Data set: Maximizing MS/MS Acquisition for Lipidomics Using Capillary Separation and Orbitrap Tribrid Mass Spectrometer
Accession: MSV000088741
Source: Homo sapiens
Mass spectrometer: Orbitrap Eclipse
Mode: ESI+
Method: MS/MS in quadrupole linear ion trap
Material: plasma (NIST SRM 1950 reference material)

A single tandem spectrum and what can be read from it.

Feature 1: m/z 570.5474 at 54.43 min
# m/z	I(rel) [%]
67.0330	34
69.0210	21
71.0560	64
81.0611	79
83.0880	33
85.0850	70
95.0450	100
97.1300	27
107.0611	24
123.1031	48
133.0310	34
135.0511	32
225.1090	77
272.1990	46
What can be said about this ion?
No confident formula. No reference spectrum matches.
